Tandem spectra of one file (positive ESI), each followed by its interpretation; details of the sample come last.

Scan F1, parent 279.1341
85.0406	2
86.0610	3
86.0977	4
87.0454	5
91.0556	4
99.0818	6
115.0881	2
116.0709	66	C5H10NO2+
117.0757	5
119.0509	4
121.0414	5
130.0662	2
136.0757	100	C8H10NO+
137.0809	6
139.0521	8
141.0925	2
149.0254	16
176.0729	7
221.0824	6
234.1146	2
236.1530	5
262.1103	4
271.0173	10
279.1379	25
Result: C14H19N2O4+; most likely C14H18N2O4 as [M+H]+. No structure assigned. A better scan would help confirm this. Estimated probability 0.92. RT = 0.9 min.
Ranked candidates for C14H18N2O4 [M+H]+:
  tyrosyl-proline, NC(Cc1ccc(O)cc1)C(=O)N1CCCC1C(=O)O: 0.30
  not listed: 0.70

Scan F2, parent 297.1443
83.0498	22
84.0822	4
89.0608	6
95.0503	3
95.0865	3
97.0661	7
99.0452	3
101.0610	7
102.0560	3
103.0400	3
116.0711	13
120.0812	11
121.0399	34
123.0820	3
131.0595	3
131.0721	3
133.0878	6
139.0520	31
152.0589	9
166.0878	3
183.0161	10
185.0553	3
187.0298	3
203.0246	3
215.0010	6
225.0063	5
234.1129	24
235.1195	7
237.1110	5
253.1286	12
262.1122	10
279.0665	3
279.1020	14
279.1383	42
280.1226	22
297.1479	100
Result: Low-mass fragments fit 120.0812 C8H10N+, 116.0711 C5H10NO2+, 83.0498 C5H7O+. Formula: undetermined. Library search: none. RT = 0.9 min

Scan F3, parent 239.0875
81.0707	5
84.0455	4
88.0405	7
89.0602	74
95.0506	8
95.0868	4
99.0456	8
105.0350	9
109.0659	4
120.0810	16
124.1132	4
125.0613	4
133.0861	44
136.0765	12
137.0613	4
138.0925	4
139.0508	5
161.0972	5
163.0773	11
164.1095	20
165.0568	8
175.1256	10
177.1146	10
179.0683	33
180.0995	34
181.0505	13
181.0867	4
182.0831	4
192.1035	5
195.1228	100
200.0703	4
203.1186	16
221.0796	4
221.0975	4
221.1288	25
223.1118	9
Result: Low-mass fragments fit 136.0765 C8H10NO+, 133.0861 C6H13O3+. Formula: undetermined. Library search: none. RT = 0.9 min

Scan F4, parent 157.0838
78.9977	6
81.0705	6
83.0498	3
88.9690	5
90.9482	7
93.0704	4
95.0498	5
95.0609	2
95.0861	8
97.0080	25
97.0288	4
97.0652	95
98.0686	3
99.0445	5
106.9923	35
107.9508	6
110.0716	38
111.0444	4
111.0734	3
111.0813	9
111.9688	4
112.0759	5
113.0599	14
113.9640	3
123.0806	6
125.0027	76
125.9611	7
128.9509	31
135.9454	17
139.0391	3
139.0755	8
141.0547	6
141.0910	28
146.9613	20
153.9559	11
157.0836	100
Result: Tentative composition C6H14NaO3+. This spectrum alone may not be enough to confirm it. RT = 0.9 min

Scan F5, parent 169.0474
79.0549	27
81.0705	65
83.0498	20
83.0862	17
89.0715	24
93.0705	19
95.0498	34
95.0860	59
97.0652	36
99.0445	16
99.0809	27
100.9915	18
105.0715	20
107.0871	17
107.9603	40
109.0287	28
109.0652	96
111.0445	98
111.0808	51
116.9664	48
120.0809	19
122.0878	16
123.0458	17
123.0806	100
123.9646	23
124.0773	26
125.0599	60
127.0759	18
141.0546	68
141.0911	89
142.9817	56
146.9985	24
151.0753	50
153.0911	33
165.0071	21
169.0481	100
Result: Low-mass fragments fit 99.0445 C5H7O2+, 97.0652 C6H9O+, 89.0715 C3H9N2O+, 83.0498 C5H7O+. Formula: undetermined. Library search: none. RT = 0.9 min

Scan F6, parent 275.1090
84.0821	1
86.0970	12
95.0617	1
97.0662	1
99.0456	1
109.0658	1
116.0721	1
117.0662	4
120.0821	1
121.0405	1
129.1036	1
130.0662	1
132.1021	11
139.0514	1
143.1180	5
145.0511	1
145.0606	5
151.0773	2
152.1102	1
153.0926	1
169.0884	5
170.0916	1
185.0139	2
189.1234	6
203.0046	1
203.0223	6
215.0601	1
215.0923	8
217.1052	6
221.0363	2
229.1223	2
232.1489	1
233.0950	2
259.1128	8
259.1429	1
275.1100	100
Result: Low-mass fragments fit 145.0511 C7H5N4+. Formula: undetermined. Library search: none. RT = 0.9 min

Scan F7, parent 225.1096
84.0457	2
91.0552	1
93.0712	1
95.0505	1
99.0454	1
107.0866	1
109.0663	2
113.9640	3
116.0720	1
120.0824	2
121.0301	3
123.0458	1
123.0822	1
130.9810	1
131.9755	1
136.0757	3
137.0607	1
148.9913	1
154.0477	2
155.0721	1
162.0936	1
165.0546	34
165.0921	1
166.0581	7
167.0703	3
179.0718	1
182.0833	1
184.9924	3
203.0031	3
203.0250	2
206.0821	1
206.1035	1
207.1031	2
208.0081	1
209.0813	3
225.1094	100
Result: Tentative composition C10H18NaO4+. A better scan would help confirm this. RT = 0.9 min

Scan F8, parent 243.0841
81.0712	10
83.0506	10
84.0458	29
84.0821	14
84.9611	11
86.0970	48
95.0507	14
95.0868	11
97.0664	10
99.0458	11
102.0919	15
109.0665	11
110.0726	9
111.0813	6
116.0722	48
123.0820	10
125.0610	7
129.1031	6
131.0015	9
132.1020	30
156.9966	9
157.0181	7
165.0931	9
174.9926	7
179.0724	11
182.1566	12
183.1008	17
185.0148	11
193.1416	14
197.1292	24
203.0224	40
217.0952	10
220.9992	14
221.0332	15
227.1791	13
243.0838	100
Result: Formula: undetermined. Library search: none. RT = 0.9 min

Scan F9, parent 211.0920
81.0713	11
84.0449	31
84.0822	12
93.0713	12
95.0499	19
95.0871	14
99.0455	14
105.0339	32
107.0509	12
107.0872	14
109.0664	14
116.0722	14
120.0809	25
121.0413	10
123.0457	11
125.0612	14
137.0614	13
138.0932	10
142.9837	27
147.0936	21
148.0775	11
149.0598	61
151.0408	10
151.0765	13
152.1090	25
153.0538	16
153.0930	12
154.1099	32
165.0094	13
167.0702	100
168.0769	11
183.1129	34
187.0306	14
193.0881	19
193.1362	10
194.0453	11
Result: Low-mass fragments fit 168.0769 C7H10N3O2+, 120.0809 C8H10N+, 95.0499 C6H7O+, 84.0449 C4H6NO+. Formula: undetermined. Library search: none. RT = 0.9 min

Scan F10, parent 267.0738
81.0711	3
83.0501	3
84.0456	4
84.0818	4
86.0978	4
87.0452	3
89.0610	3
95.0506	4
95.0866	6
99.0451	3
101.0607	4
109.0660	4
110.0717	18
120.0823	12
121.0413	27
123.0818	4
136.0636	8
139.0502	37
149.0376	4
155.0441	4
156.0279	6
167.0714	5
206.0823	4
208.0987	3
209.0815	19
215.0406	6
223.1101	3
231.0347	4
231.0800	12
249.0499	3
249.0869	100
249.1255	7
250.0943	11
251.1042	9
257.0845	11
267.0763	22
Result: Tentative composition C10H16KN2O4+. This ion alone may not settle the call. RT = 0.9 min

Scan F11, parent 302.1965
81.0705	5	C6H9+
84.0813	4	C5H10N+
86.0970	12	C5H12N+
102.0918	100	C5H12NO+
103.0950	8
110.0716	2
116.0710	2
123.0444	7	C7H7O2+
123.1170	31	C9H15+
124.1200	3
127.0507	3
128.1071	5	C7H14NO+
132.1020	5	C6H14NO2+
137.0599	3
139.0394	4	C7H7O3+
143.1177	3
145.0608	2
147.0444	5	C9H7O2+
151.0389	20	C8H7O3+
159.1132	3
165.0552	4
173.0565	3
184.1699	2
189.1237	2
203.0229	4
213.0115	2
240.1352	3
284.1382	4
285.1422	3
302.1960	70	precursor
Result: [M+H]+ of C15H27NO5; best candidate, uncertain: CC1(C)CC(OC(=O)CCC(=O)O)CC(C)(C)N1CCO. Estimated probability 0.70. RT = 1.0 min.
Ranked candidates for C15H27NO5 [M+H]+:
  CC1(C)CC(OC(=O)CCC(=O)O)CC(C)(C)N1CCO: 0.70
  not listed: 0.30

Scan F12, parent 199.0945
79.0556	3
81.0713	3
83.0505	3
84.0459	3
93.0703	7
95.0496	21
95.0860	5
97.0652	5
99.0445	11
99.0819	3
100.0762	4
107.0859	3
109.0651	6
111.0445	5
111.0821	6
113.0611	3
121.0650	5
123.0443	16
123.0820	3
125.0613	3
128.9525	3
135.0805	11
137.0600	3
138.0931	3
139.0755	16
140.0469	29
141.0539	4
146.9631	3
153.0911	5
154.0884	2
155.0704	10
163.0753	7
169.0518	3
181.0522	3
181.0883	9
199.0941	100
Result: Low-mass fragments fit 155.0704 C8H11O3+, 123.0443 C7H7O2+. Formula: undetermined. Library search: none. RT = 1.0 min

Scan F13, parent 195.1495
84.0822	1
89.0603	20
93.0712	1
95.0495	2	C6H7O+
98.0605	4	C5H8NO+
99.0453	1
107.0506	1
107.0869	1
109.0654	2	C7H9O+
109.9590	3
110.0841	2
111.0457	1
123.0825	1
123.0918	9	C7H11N2+
125.0600	2
133.0861	5
135.0442	3
135.0820	2
137.0599	3
137.1090	3
138.1152	21
139.1237	5	C8H15N2+
149.0618	2
150.0932	1
151.0410	2
151.0772	1
151.0982	1
152.1090	1
152.1327	1
153.0548	2
153.9509	1
165.0555	1
178.0887	1
178.1225	2	C11H16NO+
179.0694	2
195.1492	100	precursor
Result: Tentative composition C11H19N2O+. This ion alone may not settle the call. Estimated probability 0.85. RT = 0.9 min

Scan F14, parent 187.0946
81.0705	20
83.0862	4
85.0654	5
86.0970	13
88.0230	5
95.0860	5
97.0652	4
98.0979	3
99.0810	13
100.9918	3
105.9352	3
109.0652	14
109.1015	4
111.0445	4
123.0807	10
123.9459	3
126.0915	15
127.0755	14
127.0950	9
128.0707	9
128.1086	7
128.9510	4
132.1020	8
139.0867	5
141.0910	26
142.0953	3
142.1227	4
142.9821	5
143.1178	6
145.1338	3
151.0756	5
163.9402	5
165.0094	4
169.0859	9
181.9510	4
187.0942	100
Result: Low-mass fragments fit 141.0910 C8H13O2+, 139.0867 C7H11N2O+, 128.0707 C6H10NO2+, 127.0755 C7H11O2+, 111.0445 C6H7O2+. Formula: undetermined. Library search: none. RT = 0.9 min

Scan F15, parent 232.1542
81.0713	3
84.0458	4
84.0823	3
85.0290	73	C4H5O2+
86.0250	3
86.0332	5
86.0970	100	C5H12N+
87.1003	11
94.0667	4
95.0503	2
95.0619	4
99.0457	3
99.0815	2
102.0565	2
118.0880	4
128.1081	2
132.0292	8	C4H6NO4+
132.1036	6
140.1089	3
144.1038	4
146.0467	4
151.9784	4
173.0809	14	C8H13O4+
183.1153	3
185.1676	3
186.1514	2
188.1201	4
188.1326	3
190.0978	5
199.0997	3
215.0594	7
215.0895	7
232.1544	34	precursor
Result: The ion is C11H22NO4+. Class: Carboxylic acids and derivatives. A better scan would help confirm this. Estimated probability 0.98. RT = 0.9 min

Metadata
Listed for the study as a whole: Homo sapiens, environmental samples
Mass spectrometer: Orbitrap (Q-Exactive)
Preparation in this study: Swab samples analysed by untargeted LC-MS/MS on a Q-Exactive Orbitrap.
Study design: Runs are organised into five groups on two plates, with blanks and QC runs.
Material: swab
